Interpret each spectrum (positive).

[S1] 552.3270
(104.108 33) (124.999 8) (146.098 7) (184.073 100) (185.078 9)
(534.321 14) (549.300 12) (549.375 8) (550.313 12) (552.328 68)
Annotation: Tentatively the lipid LPC 18:2;O2 (C26H50NO9P, [M+H]+). This scan alone may not settle the call. (p = 0.70). RT = 269 s

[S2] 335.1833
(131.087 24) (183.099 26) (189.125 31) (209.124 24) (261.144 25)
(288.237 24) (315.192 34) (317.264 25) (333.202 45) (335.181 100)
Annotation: Mass differences fit C6H10O4 to 189.125. Ion formula probably C17H28NaO5+. RT = 288 s

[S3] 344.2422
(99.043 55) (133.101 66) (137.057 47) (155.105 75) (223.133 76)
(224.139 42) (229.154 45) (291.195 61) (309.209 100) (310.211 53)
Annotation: Ion formula probably C18H34NO5+. Another ion of the same compound would help confirm this. RT = 260 s

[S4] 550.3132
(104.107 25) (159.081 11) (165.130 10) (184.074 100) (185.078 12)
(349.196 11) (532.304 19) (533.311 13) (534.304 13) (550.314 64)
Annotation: Mass differences fit H2O to 532.304. By mass alone: 104.107 C5H14NO+. Possible markers: 104.107 (choline). RT = 256 s

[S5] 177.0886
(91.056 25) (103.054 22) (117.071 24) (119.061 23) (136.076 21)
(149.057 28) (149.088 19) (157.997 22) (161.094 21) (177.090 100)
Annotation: Mass differences fit C2H4 to 149.057. Ion formula probably C9H14NaO2+. This scan alone may not settle the call. RT = 276 s

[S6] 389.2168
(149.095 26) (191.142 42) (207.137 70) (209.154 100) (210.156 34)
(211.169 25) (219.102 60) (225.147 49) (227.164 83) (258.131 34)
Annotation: Mass differences fit C6H10O5 to 227.164, C6H12O6 to 209.154. Ion C19H33O8+, likely [M+H]+ of C19H32O8; structure open. RT = 178 s

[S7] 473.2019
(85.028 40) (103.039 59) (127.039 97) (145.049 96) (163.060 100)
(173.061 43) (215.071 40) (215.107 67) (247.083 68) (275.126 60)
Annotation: Ion formula probably C22H33O11+. (p = 0.89). RT = 195 s

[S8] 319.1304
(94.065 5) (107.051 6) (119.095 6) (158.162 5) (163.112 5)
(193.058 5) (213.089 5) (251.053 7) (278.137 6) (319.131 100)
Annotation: Composition C19H20NaO3+; not identified further. Another ion of the same compound would help confirm this. RT = 281 s

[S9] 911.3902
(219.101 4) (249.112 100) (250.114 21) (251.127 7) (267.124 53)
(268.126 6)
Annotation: Ion formula probably C42H64NaO20+. Another ion of the same compound would help confirm this. (p = 0.52). RT = 182 s

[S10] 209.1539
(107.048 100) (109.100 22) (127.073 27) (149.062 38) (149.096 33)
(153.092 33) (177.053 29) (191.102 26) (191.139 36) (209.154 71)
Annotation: Mass differences fit C4H8 to 153.092. Composition C13H21O2+; not identified further. This scan alone may not settle the call. RT = 176 s

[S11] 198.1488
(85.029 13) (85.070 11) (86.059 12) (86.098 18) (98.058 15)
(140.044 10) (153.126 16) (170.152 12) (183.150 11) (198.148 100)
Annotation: Ion C11H20NO2+, likely [M+H]+ of C11H19NO2; structure open. RT = 238 s

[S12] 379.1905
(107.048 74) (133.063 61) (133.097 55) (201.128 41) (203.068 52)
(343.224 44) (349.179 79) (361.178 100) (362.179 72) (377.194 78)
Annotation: Mass differences fit H2O to 361.178, CH2O to 349.179. Ion formula probably C24H27O4+. This scan alone may not settle the call. Much of the strong signal is not assigned to this ion. RT = 232 s

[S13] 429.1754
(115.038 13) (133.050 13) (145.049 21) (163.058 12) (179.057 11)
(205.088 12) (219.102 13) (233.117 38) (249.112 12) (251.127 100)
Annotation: Mass differences fit C6H12O6 to 249.112. Ion formula probably C20H29O10+. (p = 0.54). RT = 183 s

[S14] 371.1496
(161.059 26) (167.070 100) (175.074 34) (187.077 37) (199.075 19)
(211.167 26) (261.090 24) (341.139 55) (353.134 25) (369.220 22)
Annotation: Mass differences fit CH2O to 341.139. RT = 218 s

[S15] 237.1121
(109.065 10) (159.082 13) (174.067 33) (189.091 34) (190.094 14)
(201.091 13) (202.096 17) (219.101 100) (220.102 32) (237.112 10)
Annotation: Mass differences fit H2O to 219.101, 2 H2O to 201.091. Ion C13H17O4+, likely [M+H]+ of C13H16O4; structure open. (p = 0.74). RT = 187 s

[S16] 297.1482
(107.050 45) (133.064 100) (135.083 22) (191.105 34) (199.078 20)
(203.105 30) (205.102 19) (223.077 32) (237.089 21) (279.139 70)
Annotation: Ion formula probably C19H21O3+. RT = 183 s

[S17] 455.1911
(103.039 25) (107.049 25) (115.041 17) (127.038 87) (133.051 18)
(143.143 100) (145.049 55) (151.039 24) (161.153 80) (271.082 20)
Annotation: Ion formula probably C22H31O10+. (p = 0.81). RT = 194 s

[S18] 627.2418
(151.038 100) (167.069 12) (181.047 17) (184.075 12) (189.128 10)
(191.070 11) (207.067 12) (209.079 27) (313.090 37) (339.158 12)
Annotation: No annotation. RT = 241 s

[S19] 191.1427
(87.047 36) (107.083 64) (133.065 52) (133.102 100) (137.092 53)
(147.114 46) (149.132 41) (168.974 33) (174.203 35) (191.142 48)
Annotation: Mass differences fit C2H2O to 149.132. Ion formula probably C13H19O+. Much of the strong signal is not assigned to this ion. RT = 201 s

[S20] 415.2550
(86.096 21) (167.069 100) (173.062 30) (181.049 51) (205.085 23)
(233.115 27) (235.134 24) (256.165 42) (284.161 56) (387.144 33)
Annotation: Ion formula probably C19H35N4O6+. This scan alone may not settle the call. (p = 0.87). RT = 213 s

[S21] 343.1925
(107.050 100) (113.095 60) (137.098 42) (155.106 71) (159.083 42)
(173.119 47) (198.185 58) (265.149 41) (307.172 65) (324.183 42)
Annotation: Mass differences fit 2 H2O to 307.172. By mass alone: 107.050 C7H7O+. RT = 229 s

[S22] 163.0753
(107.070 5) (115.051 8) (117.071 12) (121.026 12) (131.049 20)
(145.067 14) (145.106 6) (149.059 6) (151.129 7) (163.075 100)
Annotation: Mass differences fit CH4O to 131.049, CH2O2 to 117.071. Ion C10H11O2+, likely [M+H]+ of C10H10O2; structure open. RT = 220 s

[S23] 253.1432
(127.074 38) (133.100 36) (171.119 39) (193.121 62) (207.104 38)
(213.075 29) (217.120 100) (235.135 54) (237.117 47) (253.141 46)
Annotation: Mass differences fit C2H4O2 to 193.121. Ion formula probably C14H21O4+. Much of the strong signal is not assigned to this ion. RT = 193 s

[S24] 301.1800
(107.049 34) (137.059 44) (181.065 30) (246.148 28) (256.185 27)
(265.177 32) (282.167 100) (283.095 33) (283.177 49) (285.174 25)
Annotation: Ion formula probably C19H25O3+. Much of the strong signal is not assigned to this ion. RT = 233 s

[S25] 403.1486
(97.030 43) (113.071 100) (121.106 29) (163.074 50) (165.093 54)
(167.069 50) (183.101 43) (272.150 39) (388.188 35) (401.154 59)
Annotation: By mass alone: 113.071 C5H9N2O+. RT = 188 s

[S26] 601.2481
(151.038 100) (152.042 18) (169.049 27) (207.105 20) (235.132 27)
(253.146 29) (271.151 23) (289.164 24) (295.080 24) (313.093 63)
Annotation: Unassigned. RT = 219 s

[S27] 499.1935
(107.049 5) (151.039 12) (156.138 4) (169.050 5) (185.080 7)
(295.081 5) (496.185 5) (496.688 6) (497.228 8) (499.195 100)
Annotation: Ion formula probably C25H32NaO9+. Another ion of the same compound would help confirm this. RT = 211 s

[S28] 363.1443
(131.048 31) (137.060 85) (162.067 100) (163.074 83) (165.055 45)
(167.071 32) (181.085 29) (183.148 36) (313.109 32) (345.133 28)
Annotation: Mass differences fit H2O to 345.133. Ion C19H23O7+, likely [M+H]+ of C19H22O7; structure open. RT = 193 s

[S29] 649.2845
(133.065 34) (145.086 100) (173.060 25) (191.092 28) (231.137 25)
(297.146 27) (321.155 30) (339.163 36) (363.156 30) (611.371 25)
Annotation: By mass alone: 145.086 C7H13O3+. Formula candidates: C31H46NaO13+, score 0.12. RT = 263 s

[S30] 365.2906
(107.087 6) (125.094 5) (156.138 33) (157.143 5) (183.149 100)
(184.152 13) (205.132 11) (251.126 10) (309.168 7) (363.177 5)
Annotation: Composition C20H37N4O2+; not identified further. This scan alone may not settle the call. (p = 0.91). RT = 216 s

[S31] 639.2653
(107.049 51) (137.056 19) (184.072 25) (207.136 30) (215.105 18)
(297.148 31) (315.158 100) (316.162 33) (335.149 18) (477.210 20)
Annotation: Mass differences fit C6H10O5 to 477.210, C12H20O10 to 315.158. Ion formula probably C31H43O14+. (p = 0.57). RT = 212 s

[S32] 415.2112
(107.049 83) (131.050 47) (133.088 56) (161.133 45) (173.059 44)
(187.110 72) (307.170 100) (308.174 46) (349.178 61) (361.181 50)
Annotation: Mass differences fit 3 H2O to 361.181. Ion formula probably C24H31O6+. RT = 233 s

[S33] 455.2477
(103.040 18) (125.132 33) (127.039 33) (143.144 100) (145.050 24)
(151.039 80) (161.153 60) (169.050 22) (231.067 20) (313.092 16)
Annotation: By mass alone: 161.153 C9H21O2+, 143.144 C9H19O+, 125.132 C9H17+, 103.040 C4H7O3+. RT = 192 s

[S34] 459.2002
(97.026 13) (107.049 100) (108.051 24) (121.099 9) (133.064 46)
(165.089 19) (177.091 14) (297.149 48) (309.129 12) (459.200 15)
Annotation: Formula candidates: C23H32NaO8+, score 0.09. RT = 209 s

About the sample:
Listed for the study as a whole: Homo sapiens, environmental samples
Mass spectrometer: maXis
Preparation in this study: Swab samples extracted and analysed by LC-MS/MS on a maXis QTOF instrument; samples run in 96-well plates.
Sample metadata: material: house floor surface
Dataset: Amazon skin and environmental samples
